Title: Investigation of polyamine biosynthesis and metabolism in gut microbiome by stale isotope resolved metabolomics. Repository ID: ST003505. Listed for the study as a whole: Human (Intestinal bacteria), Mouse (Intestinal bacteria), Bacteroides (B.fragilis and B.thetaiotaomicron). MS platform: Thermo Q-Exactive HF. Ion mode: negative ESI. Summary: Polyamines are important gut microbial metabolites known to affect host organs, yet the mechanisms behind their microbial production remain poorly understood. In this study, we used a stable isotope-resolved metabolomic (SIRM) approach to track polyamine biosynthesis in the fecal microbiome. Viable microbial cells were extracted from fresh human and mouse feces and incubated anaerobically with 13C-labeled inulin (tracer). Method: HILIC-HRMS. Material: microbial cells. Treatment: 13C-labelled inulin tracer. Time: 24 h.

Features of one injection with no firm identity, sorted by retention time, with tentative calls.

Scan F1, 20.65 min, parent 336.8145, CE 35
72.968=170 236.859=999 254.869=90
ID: Reads as inorganic or metal-containing ion. Confidence 0.80.

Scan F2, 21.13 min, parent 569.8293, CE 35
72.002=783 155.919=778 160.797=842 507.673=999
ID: Reads as inorganic or metal-containing ion. Confidence 0.65.

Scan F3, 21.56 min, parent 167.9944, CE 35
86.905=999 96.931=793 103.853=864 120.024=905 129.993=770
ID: Reads as inorganic or metal-containing ion. Confidence 0.65.

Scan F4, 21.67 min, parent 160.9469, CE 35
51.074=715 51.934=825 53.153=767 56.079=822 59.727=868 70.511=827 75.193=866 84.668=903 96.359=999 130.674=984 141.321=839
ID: Ion formula probably C5H2ClO2S-. Some main peaks are unassigned, so the spectrum may be mixed.

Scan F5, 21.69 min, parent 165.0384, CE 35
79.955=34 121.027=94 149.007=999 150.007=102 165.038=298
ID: Tentative formulas, best first: C9H9OS- 0.25.

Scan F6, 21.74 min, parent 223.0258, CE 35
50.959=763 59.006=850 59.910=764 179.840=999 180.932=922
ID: Reads as inorganic or metal-containing ion. Confidence 0.65.
